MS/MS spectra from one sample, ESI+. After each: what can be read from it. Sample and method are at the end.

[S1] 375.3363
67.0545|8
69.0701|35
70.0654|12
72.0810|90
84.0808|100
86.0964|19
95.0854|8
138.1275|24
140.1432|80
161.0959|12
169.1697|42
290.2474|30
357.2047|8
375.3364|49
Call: C24H43N2O+; most likely C24H42N2O as [M+H]+. No structure assigned. Confidence 0.87. tR 237 s.
Assigned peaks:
  67.0545: C5H7+
  69.0701: C5H9+
  70.0654: C4H8N+
  72.0810: C4H10N+
  84.0808: C5H10N+
  86.0964: C5H12N+
  95.0854: C7H11+
  138.1275: C9H16N+
  140.1432: C9H18N+
  161.0959: C11H13O+
  169.1697: C10H21N2+
  290.2474: C19H32NO+ (loss of C5H11N)
  375.3364: precursor

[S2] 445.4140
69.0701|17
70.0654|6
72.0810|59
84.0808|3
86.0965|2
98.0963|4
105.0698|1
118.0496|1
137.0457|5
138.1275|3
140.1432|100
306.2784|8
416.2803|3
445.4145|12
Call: Tentatively CC(C)=CCNCCCCN(CC=C(C)C)CC1C(C)=CCC2C(C)(C)C(O)CCC12C (C29H52N2O, [M+H]+). Confidence 0.58. tR 237 s.
Assigned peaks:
  69.0701: C5H9+
  70.0654: C4H8N+
  72.0810: C4H10N+
  140.1432: C9H18N+
  306.2784: C20H36NO+
  445.4145: precursor
Candidates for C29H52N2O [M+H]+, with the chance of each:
  CC(C)=CCNCCCCN(CC=C(C)C)CC1C(C)=CCC2C(C)(C)C(O)CCC12C: 58%
  none of these: 42%

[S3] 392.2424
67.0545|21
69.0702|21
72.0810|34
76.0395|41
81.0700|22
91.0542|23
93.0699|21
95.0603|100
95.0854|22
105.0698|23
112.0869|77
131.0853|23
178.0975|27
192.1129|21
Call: Composition C22H34NO5+; not identified further. Confidence 0.98. tR 244 s.
Assigned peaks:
  67.0545: C5H7+
  69.0702: C5H9+
  72.0810: C4H10N+
  76.0395: C2H6NO2+
  81.0700: C6H9+
  91.0542: C7H7+
  93.0699: C7H9+
  95.0854: C7H11+
  105.0698: C8H9+

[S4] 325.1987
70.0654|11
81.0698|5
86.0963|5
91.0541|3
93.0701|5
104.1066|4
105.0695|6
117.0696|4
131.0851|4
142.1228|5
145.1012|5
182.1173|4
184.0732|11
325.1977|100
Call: Small ions: 145.1012 C11H13+, 142.1228 C8H16NO+, 117.0696 C9H9+, 105.0695 C8H9+, 104.1066 C5H14NO+, 93.0701 C7H9+, 91.0541 C7H7+, 86.0963 C5H12N+, 81.0698 C6H9+, 70.0654 C4H8N+. Possible markers: 104.1066 (choline), 91.0541 (benzyl or tropylium), 70.0654 (proline immonium). Formula: undetermined. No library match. tR 225 s.

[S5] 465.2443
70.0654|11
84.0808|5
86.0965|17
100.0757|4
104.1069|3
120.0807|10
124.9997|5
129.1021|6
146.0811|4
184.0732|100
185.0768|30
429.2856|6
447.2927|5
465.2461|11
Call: Small ions: 129.1021 C6H13N2O+, 120.0807 C8H10N+, 86.0965 C5H12N+, 84.0808 C5H10N+, 70.0654 C4H8N+. Tentative formulas, best first: C21H33N6O6+ (score 0.43, explains 84%). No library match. tR 225 s.

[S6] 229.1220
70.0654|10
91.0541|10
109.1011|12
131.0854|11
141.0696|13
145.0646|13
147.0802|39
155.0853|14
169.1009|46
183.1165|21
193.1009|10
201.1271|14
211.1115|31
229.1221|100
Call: Precursor loses H2O to 211.1115, CO to 201.1271, CH2O2 to 183.1165, C2H4O2 to 169.1009. Small ions: 169.1009 C13H13+, 155.0853 C12H11+, 141.0696 C11H9+, 109.1011 C8H13+, 91.0541 C7H7+, 70.0654 C4H8N+. Possible markers: 91.0541 (benzyl or tropylium), 70.0654 (proline immonium). Formula: undetermined. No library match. tR 230 s.

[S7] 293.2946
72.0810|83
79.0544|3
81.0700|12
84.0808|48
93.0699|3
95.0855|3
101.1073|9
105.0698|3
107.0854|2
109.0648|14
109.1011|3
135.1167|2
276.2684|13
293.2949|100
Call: Tentatively CC(C)=CCCC(C)=CCCC(C)=CCNCCCCN (C19H36N2, [M+H]+). Confidence 0.62. tR 247 s.
Assigned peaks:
  72.0810: C4H10N+
  81.0700: C6H9+
  84.0808: C5H10N+
  95.0855: C7H11+
  101.1073: C5H13N2+
  276.2684: C19H34N+ (loss of NH3)
  293.2949: precursor
Candidates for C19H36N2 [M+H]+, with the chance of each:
  CC(C)=CCCC(C)=CCCC(C)=CCNCCCCN: 62%
  none of these: 38%

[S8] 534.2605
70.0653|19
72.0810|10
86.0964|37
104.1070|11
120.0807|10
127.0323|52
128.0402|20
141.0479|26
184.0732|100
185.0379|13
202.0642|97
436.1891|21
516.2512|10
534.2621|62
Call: Small ions: 120.0807 C8H10N+, 104.1070 C5H14NO+, 86.0964 C5H12N+, 72.0810 C4H10N+, 70.0653 C4H8N+. Possible markers: 70.0653 (proline immonium). Tentative formulas, best first: C25H41N3NaO6S+ (score 0.34, explains 97%). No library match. tR 224 s.

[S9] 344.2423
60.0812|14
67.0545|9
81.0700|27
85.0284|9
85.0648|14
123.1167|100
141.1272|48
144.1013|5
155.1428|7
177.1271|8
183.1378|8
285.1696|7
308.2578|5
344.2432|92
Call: C18H34NO5+; most likely C18H33NO5 as [M+H]+. No structure assigned. Confidence 0.82. tR 231 s.
Assigned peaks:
  60.0812: C3H10N+
  67.0545: C5H7+
  81.0700: C6H9+
  85.0284: C4H5O2+
  85.0648: C5H9O+
  123.1167: C9H15+
  141.1272: C9H17O+
  144.1013: C7H14NO2+
  155.1428: C10H19O+
  177.1271: C12H17O+
  183.1378: C11H19O2+
  285.1696: C15H25O5+ (loss of C3H9N)
  344.2432: precursor

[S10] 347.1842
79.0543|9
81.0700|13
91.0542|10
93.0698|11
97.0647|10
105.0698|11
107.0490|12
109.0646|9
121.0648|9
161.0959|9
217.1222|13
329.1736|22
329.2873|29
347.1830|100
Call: Composition C20H27O5+; not identified further. Confidence 0.93. tR 244 s.
Assigned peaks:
  79.0543: C6H7+
  81.0700: C6H9+
  91.0542: C7H7+
  93.0698: C7H9+
  97.0647: C6H9O+
  105.0698: C8H9+
  107.0490: C7H7O+
  109.0646: C7H9O+
  121.0648: C8H9O+
  161.0959: C11H13O+
  217.1222: C14H17O2+
  329.1736: C20H25O4+ (loss of H2O)
  347.1830: precursor

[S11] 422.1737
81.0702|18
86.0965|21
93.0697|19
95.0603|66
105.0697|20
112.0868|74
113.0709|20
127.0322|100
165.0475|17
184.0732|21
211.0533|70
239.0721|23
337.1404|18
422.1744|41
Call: Ion formula probably C20H28N3O5S+. Confidence 0.53. tR 232 s.
Assigned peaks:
  81.0702: C6H9+
  86.0965: C5H12N+
  93.0697: C7H9+
  95.0603: C5H7N2+
  105.0697: C8H9+
  112.0868: C5H10N3+
  113.0709: C5H9N2O+
  127.0322: C5H7N2S+
  165.0475: C8H9N2S+
  184.0732: C9H12O4+•
  239.0721: C10H13N3O2S+•
  337.1404: C19H19N3O3+•
  422.1744: precursor

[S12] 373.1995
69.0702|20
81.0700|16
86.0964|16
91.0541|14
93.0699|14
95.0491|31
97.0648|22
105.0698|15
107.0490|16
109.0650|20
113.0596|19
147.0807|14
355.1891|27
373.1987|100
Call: Precursor loses H2O to 355.1891. Small ions: 113.0596 C6H9O2+, 109.0650 C7H9O+, 107.0490 C7H7O+, 105.0698 C8H9+, 97.0648 C6H9O+, 95.0491 C6H7O+, 93.0699 C7H9+, 91.0541 C7H7+, 86.0964 C5H12N+, 81.0700 C6H9+, 69.0702 C5H9+. Possible markers: 91.0541 (benzyl or tropylium), 86.0964 (leucine or isoleucine immonium). Formula: undetermined. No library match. tR 236 s.

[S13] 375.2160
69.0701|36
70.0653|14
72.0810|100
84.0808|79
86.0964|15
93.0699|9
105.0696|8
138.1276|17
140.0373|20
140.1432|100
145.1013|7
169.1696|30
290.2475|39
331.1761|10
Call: Small ions: 169.1696 C10H21N2+, 145.1013 C11H13+, 140.1432 C9H18N+, 138.1276 C9H16N+, 105.0696 C8H9+, 93.0699 C7H9+, 86.0964 C5H12N+, 84.0808 C5H10N+, 72.0810 C4H10N+, 70.0653 C4H8N+, 69.0701 C5H9+. Possible markers: 86.0964 (leucine or isoleucine immonium), 84.0808 (lysine or pipecolate immonium). Formula: undetermined. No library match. tR 227 s.

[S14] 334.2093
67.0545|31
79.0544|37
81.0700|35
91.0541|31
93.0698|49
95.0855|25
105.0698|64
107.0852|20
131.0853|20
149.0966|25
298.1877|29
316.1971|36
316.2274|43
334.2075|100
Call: Precursor loses 2 H2O to 298.1877. Small ions: 149.0966 C10H13O+, 107.0852 C8H11+, 105.0698 C8H9+, 95.0855 C7H11+, 93.0698 C7H9+, 91.0541 C7H7+, 81.0700 C6H9+, 79.0544 C6H7+, 67.0545 C5H7+. Possible markers: 91.0541 (benzyl or tropylium). Formula: undetermined. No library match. tR 241 s.

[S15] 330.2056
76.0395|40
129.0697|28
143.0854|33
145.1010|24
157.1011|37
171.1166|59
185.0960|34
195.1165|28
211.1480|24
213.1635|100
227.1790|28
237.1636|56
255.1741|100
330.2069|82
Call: Ion formula probably C20H28NO3+. Confidence 0.53. tR 251 s.
Assigned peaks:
  76.0395: C2H6NO2+
  129.0697: C10H9+
  143.0854: C11H11+
  145.1010: C11H13+
  157.1011: C12H13+
  171.1166: C13H15+
  185.0960: C13H13O+
  195.1165: C15H15+
  211.1480: C16H19+
  213.1635: C16H21+
  227.1790: C17H23+
  237.1636: C18H21+ (loss of C2H7NO3)
  255.1741: C18H23O+ (loss of C2H5NO2)
  330.2069: precursor

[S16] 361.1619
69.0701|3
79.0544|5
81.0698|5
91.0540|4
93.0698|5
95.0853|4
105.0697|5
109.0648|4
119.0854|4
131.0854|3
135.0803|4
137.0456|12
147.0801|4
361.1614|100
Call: Tentative formulas, best first: C16H21N6O4+ (score 0.57, explains 100%). Top candidate: [M+H]+ of C16H20N6O4. Under C16H21N6O4+: fragment formulas: 147.0801 C10H11O+, 137.0456 C5H5N4O+, 135.0803 C9H11O+, 119.0854 C9H11+, 109.0648 C7H9O+, 105.0697 C8H9+, 95.0853 C7H11+, 93.0698 C7H9+, 91.0540 C7H7+, 81.0698 C6H9+, 79.0544 C6H7+, 69.0701 C5H9+. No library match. tR 239 s.

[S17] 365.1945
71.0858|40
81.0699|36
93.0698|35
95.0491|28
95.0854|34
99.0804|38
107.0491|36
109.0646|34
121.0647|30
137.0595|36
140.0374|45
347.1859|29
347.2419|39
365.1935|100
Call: Composition C20H29O6+; not identified further. Confidence 0.92. tR 255 s.
Assigned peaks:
  71.0858: C5H11+
  81.0699: C6H9+
  93.0698: C7H9+
  95.0491: C6H7O+
  95.0854: C7H11+
  99.0804: C6H11O+
  107.0491: C7H7O+
  109.0646: C7H9O+
  121.0647: C8H9O+
  137.0595: C8H9O2+
  347.1859: C20H27O5+ (loss of H2O)
  365.1935: precursor

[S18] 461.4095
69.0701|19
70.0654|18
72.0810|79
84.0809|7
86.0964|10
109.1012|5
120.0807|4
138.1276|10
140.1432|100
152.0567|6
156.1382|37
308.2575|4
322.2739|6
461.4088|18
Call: C29H53N2O2+; most likely C29H52N2O2 as [M+H]+. No structure assigned. Confidence 0.72. tR 223 s.
Assigned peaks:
  69.0701: C5H9+
  70.0654: C4H8N+
  72.0810: C4H10N+
  84.0809: C5H10N+
  86.0964: C5H12N+
  109.1012: C8H13+
  120.0807: C8H10N+
  138.1276: C9H16N+
  140.1432: C9H18N+
  156.1382: C9H18NO+
  308.2575: C19H34NO2+
  322.2739: C20H36NO2+
  461.4088: precursor

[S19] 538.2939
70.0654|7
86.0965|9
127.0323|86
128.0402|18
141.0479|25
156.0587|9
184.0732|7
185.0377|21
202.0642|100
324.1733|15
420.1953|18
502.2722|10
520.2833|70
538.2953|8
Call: Ion formula probably C27H44N3O6S+. Confidence 0.70. tR 228 s.
Assigned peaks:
  70.0654: C4H8N+
  86.0965: C5H12N+
  127.0323: C5H7N2S+
  141.0479: C6H9N2S+
  156.0587: C6H10N3S+
  324.1733: C16H26N3O2S+
  420.1953: C21H30N3O4S+
  502.2722: C27H40N3O4S+ (loss of 2 H2O)
  520.2833: C27H42N3O5S+ (loss of H2O)
  538.2953: precursor

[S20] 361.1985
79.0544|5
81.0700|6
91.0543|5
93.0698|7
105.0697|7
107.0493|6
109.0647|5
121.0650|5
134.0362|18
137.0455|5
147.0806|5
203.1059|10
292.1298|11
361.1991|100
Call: Ion formula probably C19H30NaO5+. This ion alone may not settle the call. Confidence 0.87. tR 253 s.
Assigned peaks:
  79.0544: C6H7+
  81.0700: C6H9+
  91.0543: C7H7+
  93.0698: C7H9+
  105.0697: C8H9+
  107.0493: C7H7O+
  109.0647: C7H9O+
  121.0650: C8H9O+
  134.0362: C8H6O2+•
  147.0806: C10H11O+
  203.1059: C13H15O2+
  361.1991: precursor

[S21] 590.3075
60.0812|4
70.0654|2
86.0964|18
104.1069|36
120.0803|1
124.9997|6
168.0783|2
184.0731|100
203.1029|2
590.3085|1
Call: Ion formula probably C28H49NO10P+. Confidence 0.75. tR 242 s.
Assigned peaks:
  60.0812: C3H10N+
  86.0964: C5H12N+
  104.1069: C5H14NO+
  124.9997: C2H6O4P+
  184.0731: C5H15NO4P+
  590.3085: precursor

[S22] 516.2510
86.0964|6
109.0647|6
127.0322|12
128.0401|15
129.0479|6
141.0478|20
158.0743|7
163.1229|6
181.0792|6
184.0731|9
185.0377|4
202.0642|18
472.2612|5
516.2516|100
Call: Precursor loses CO2 to 472.2612. Small ions: 163.1229 C10H15N2+, 109.0647 C7H9O+, 86.0964 C5H12N+. Formula: undetermined. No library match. tR 236 s.

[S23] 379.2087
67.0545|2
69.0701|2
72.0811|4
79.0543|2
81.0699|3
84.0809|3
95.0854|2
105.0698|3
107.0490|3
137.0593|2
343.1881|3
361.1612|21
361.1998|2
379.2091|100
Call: Ion formula probably C17H27N6O4+. This spectrum alone may not be enough to confirm it. Confidence 0.57. tR 237 s.
Assigned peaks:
  67.0545: C5H7+
  69.0701: C5H9+
  72.0811: C4H10N+
  79.0543: C6H7+
  81.0699: C6H9+
  84.0809: C5H10N+
  95.0854: C7H11+
  105.0698: C8H9+
  107.0490: C7H7O+
  137.0593: C8H9O2+
  343.1881: C17H23N6O2+ (loss of 2 H2O)
  379.2091: precursor
Candidates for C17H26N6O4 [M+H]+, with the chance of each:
  Gly-Arg-Phe, NCC(=O)NC(CCCN=C(N)N)C(=O)NC(Cc1ccccc1)C(=O)O: 39%
  none of these: 61%

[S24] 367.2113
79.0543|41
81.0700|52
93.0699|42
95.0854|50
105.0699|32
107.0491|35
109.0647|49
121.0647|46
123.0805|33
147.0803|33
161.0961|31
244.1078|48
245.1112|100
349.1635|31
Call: Composition C20H31O6+; not identified further. Confidence 1.00. tR 250 s.
Assigned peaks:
  79.0543: C6H7+
  81.0700: C6H9+
  93.0699: C7H9+
  95.0854: C7H11+
  105.0699: C8H9+
  107.0491: C7H7O+
  109.0647: C7H9O+
  121.0647: C8H9O+
  123.0805: C8H11O+
  147.0803: C10H11O+
  161.0961: C11H13O+

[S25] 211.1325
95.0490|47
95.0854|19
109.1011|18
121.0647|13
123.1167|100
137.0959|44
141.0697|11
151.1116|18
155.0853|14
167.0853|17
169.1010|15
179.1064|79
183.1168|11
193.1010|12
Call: Precursor loses CH4O to 179.1064, C2H4O2 to 151.1116. Small ions: 151.1116 C10H15O+, 137.0959 C9H13O+, 123.1167 C9H15+, 121.0647 C8H9O+, 109.1011 C8H13+, 95.0854 C7H11+, 95.0490 C6H7O+. Formula: undetermined. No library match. tR 231 s.

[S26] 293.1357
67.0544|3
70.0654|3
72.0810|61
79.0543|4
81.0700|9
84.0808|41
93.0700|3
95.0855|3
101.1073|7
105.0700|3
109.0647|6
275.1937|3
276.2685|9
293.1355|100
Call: Small ions: 109.0647 C7H9O+, 101.1073 C5H13N2+, 95.0855 C7H11+, 93.0700 C7H9+, 84.0808 C5H10N+, 81.0700 C6H9+, 79.0543 C6H7+, 72.0810 C4H10N+. Possible markers: 84.0808 (lysine or pipecolate immonium). Tentative formulas, best first: C12H17N6O3+ (score 0.30, explains 90%). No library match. tR 243 s.

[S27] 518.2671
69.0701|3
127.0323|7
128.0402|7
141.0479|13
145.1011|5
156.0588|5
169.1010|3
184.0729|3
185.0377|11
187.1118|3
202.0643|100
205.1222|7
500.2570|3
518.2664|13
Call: Small ions: 145.1011 C11H13+. Tentative formulas, best first: C27H40N3O5S+ (score 0.26, explains 100%). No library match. tR 246 s.

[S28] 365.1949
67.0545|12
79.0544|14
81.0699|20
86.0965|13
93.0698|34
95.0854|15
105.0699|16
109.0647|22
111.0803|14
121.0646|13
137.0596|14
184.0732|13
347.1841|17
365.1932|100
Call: Precursor loses H2O to 347.1841. Small ions: 121.0646 C8H9O+, 111.0803 C7H11O+, 109.0647 C7H9O+, 105.0699 C8H9+, 95.0854 C7H11+, 93.0698 C7H9+, 86.0965 C5H12N+, 81.0699 C6H9+, 79.0544 C6H7+, 67.0545 C5H7+. Formula: undetermined. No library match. tR 225 s.

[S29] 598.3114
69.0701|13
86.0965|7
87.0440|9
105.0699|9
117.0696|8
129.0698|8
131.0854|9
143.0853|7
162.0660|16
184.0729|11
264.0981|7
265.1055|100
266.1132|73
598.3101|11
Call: Small ions: 143.0853 C11H11+, 129.0698 C10H9+, 117.0696 C9H9+, 105.0699 C8H9+, 87.0440 C4H7O2+, 86.0965 C5H12N+, 69.0701 C5H9+. Tentative formulas, best first: C32H44N3O8+ (score 0.44, explains 100%). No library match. tR 242 s.

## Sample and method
Source given for the study: environmental samples
Mass spectrometer: Q Exactive
Study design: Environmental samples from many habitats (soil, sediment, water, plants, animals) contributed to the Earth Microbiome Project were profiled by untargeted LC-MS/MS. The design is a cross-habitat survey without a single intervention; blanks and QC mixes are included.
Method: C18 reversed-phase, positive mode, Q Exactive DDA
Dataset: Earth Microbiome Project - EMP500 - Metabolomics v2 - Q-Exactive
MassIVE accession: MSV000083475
